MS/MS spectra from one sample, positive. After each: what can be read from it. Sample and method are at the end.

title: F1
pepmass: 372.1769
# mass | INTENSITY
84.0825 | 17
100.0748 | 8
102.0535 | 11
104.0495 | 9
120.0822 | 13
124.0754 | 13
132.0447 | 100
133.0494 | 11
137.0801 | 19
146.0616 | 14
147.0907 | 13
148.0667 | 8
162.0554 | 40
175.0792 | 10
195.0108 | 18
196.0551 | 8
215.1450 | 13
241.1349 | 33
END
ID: By mass alone: 124.0754 C7H10NO+, 104.0495 C7H6N+. RT = 2.9 min

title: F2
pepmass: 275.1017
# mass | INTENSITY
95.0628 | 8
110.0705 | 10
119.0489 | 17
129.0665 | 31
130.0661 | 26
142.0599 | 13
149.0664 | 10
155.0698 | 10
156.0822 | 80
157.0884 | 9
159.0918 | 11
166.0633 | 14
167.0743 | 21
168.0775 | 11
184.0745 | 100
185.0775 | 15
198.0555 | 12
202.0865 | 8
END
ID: By mass alone: 159.0918 C10H11N2+, 155.0698 C8H11O3+. RT = 3.2 min

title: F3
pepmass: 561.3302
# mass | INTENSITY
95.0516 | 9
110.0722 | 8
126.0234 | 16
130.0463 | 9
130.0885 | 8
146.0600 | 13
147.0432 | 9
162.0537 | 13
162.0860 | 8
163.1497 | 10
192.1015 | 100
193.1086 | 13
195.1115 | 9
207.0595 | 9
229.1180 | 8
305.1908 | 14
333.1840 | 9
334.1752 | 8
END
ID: Best ion formula, uncertain: C29H45N4O7+. A better scan would help confirm this. RT = 4.2 min.
Annotated peaks: m/z 146.0600 C9H8NO+ | m/z 147.0432 C9H7O2+ | m/z 162.0537 C7H6N4O+• | m/z 192.1015 C11H14NO2+ | m/z 193.1086 C9H13N4O+ | m/z 229.1180 C10H17N2O4+ | m/z 305.1908 C22H25O+ | m/z 334.1752 C17H24N3O4+

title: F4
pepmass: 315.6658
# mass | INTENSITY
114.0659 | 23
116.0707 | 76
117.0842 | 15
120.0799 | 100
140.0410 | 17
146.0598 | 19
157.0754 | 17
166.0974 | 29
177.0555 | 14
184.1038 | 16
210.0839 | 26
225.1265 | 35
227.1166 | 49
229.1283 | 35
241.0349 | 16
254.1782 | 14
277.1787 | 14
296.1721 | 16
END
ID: By mass alone: 114.0659 C4H8N3O+. RT = 3.9 min

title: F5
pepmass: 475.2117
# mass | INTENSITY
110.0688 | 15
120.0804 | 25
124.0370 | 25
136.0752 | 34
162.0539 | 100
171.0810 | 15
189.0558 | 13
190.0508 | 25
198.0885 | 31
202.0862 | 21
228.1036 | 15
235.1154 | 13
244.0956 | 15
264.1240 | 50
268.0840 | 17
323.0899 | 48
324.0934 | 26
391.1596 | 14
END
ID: By mass alone: 136.0752 C8H10NO+, 120.0804 C8H10N+. RT = 3.5 min

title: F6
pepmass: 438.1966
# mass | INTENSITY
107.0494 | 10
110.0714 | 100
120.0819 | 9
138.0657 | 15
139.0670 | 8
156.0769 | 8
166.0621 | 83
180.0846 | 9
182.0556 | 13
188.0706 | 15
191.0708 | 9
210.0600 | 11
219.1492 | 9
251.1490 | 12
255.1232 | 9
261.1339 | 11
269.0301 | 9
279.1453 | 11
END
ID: By mass alone: 156.0769 C6H10N3O2+, 138.0657 C6H8N3O+, 110.0714 C5H8N3+, 107.0494 C7H7O+. RT = 3.0 min

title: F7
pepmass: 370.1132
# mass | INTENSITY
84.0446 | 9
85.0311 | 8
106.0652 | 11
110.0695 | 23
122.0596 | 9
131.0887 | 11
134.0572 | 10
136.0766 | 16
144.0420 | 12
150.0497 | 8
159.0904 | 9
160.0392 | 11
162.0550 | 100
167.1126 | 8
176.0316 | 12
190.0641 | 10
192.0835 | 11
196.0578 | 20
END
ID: Best ion formula, uncertain: C16H20NO9+. RT = 2.8 min.
Annotated peaks: m/z 84.0446 C4H6NO+ | m/z 106.0652 C7H8N+ | m/z 122.0596 C7H8NO+ | m/z 160.0392 C9H6NO2+ | m/z 162.0550 C9H8NO2+ | m/z 190.0641 C14H8N+ (C2H12O9 lost)

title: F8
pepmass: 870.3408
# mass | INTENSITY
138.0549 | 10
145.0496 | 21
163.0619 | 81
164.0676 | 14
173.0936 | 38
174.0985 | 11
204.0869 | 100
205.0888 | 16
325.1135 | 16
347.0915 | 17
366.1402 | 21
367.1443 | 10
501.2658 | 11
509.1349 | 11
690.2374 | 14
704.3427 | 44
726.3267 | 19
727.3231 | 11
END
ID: By mass alone: 145.0496 C6H9O4+, 138.0549 C7H8NO2+. RT = 2.5 min

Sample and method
Species: Mus musculus
Instrument: maXis
Health: healthy
Treatment: vehicle gavage
Method: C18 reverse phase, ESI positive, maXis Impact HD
Extract: methanol-water (7:3)
Background: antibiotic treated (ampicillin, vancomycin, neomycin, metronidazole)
Material: feces
Title: Antibiotic Mice All Tissue
